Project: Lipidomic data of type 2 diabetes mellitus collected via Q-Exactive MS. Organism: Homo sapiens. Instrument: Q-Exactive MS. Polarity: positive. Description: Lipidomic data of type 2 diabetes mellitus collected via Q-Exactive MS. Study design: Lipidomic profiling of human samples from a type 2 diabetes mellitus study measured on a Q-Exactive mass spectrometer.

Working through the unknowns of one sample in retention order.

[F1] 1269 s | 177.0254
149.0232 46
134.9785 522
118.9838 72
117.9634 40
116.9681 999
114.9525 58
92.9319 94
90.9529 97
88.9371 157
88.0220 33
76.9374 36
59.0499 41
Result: Reads as inorganic or metal-containing ion.

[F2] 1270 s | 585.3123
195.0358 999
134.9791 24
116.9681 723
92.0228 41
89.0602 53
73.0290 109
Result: Small ions: 89.0602 C4H9O2+, 73.0290 C3H5O2+.

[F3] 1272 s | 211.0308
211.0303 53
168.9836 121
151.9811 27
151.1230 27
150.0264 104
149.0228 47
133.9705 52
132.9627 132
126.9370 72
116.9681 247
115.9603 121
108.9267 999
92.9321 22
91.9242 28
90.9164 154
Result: Reads as inorganic or metal-containing ion.

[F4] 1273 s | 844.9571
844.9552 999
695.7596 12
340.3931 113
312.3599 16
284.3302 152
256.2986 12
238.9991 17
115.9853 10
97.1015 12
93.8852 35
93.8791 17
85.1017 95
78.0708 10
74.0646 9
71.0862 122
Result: Small ions: 97.1015 C7H13+, 85.1017 C6H13+, 71.0862 C5H11+.

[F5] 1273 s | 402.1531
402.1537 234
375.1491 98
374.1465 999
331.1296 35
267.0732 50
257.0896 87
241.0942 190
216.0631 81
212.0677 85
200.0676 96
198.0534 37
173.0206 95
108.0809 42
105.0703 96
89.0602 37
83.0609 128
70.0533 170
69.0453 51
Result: Small ions: 105.0703 C8H9+, 83.0609 C4H7N2+, 69.0453 C3H5N2+. Tentative formulas, best first: C15H22ClN9NaO+ (score 0.36, explains 92%).

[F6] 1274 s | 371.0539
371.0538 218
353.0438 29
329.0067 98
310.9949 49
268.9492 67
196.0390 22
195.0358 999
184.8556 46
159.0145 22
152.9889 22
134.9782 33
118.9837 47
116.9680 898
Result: Reads as metal adduct ion.

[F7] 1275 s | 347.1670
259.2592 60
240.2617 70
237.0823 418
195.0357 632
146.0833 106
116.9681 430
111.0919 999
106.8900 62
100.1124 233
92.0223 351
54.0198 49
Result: Small ions: 111.0919 C6H11N2+, 100.1124 C6H14N+.

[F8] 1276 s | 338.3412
338.3411 999 precursor
321.3145 238
303.3037 130
149.1320 102 C11H17+
135.1167 105 C10H15+
121.1012 117 C9H13+
111.1173 112 C8H15+
109.1014 147 C8H13+
107.0860 99 C8H11+
100.0760 100 C5H10NO+
97.1015 310 C7H13+
95.0859 229 C7H11+
85.1017 96 C6H13+
83.0860 334 C6H11+
81.0704 191 C6H9+
71.0862 185 C5H11+
69.0705 345 C5H9+
57.0707 190 C4H9+
Result: C22H44NO+; most likely C22H43NO as [M+H]+. No structure assigned.

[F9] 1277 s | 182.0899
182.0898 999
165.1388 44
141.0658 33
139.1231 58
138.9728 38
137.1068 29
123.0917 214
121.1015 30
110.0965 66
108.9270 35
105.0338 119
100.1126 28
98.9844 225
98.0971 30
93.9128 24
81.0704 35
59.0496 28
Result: Ion formula C6H13N3NaO2+; adduct and structure open. Another ion of the same compound would help confirm this.

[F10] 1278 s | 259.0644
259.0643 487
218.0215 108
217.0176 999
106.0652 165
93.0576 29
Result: Losses from the precursor: C3H6 to 217.0176. Small ions: 106.0652 C7H8N+.

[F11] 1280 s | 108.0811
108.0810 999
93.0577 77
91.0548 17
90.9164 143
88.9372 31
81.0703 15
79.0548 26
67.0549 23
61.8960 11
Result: C7H10N+; most likely C7H9N as [M+H]+. No structure assigned.

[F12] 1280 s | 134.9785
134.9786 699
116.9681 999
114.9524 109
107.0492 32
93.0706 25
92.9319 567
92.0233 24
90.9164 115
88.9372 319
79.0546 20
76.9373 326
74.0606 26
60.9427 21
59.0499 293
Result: Reads as inorganic or metal-containing ion.

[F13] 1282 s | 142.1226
142.1224 642 precursor
124.0389 27
100.1124 34
84.0813 532 C5H10N+ (loss of C3H6O)
83.0861 55 C6H11+ (loss of C2H5NO)
83.0496 55 C5H7O+ (loss of C3H9N)
82.0655 29
72.0450 774 C3H6NO+ (loss of C5H10)
71.0610 999
60.0451 26
58.0659 354 C3H8N+ (loss of C5H8O)
Result: Ion formula C8H16NO+; adduct and structure open.

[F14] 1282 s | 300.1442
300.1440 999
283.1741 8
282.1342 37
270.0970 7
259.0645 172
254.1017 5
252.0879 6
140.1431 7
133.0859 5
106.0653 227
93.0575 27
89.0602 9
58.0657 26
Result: Losses from the precursor: H2O to 282.1342. Small ions: 106.0653 C7H8N+, 58.0657 C3H8N+.

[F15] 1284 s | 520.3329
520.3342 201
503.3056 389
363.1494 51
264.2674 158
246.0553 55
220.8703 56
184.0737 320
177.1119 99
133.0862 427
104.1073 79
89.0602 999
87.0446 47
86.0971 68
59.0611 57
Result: Small ions: 133.0862 C6H13O3+, 104.1073 C5H14NO+, 89.0602 C4H9O2+, 86.0971 C5H12N+. Possible markers: 133.0862 (polyethylene glycol unit), 89.0602 (polyethylene glycol unit).

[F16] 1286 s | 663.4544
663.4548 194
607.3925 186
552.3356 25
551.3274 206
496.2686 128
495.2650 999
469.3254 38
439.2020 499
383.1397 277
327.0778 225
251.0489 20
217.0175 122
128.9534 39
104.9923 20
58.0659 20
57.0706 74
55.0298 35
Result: Ion formula C42H64O4P+; adduct and structure open.

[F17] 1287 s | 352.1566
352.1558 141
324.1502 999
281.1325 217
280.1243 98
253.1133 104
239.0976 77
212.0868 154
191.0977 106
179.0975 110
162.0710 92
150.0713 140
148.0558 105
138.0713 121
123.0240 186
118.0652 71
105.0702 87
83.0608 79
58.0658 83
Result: Small ions: 118.0652 C8H8N+, 105.0702 C8H9+, 83.0608 C4H7N2+, 58.0658 C3H8N+.

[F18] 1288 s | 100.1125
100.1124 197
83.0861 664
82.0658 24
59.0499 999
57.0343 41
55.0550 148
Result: Ion formula C6H14N+; adduct and structure open.

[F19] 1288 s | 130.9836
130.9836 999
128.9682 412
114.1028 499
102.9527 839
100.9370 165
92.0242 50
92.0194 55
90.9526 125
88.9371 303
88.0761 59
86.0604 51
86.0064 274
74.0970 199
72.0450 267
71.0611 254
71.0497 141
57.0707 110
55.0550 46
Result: Losses from the precursor: C2H4 to 102.9527, C3H6 to 88.9371.

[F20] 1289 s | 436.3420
376.2579 146
242.1215 71
225.9498 32
214.0200 30
188.9871 35
167.0336 225 C8H7O4+
150.0259 44
149.0232 999 C8H5O3+
128.9636 34
117.1007 30
113.1328 35
92.0224 136
90.9771 58
71.0859 119 C5H11+
68.9590 34
57.0706 76 C4H9+
55.9161 27
Result: C26H46NO4+; most likely C26H42O4 as [M+NH4]+. No structure assigned. This scan alone may not settle the call.

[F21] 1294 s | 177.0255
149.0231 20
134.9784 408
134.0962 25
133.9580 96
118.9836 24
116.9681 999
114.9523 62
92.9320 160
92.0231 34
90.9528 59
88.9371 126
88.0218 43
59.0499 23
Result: Reads as inorganic or metal-containing ion.

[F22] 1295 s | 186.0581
186.0578 999 precursor
168.0474 43 C8H10NOS+ (loss of H2O)
130.1590 10
126.0914 8 C7H12NO+ (loss of COS)
106.0654 151 C7H8N+ (loss of CH4O2S)
93.0576 40 C6H7N+•
92.0211 8
88.0218 6 C3H6NS+ (loss of C5H6O2)
84.9602 28
Result: Tentative composition C8H12NO2S+.

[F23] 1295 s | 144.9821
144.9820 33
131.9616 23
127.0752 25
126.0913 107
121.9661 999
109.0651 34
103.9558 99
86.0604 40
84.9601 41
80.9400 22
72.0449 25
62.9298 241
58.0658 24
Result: Reads as inorganic or metal-containing ion. This scan alone may not settle the call.

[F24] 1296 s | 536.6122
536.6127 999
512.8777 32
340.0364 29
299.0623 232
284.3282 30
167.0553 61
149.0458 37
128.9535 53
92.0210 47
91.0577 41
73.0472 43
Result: Reads as siloxane background ion.

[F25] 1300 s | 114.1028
114.1027 574 precursor
96.0811 108
88.9372 36
72.0814 98 C4H10N+ (loss of CH2N2)
72.0450 23
71.0610 999 C3H7N2+ (loss of C2H5N)
70.0658 38
58.0659 30
55.0186 39
Result: C5H12N3+; most likely C5H11N3 as [M+H]+. No structure assigned.
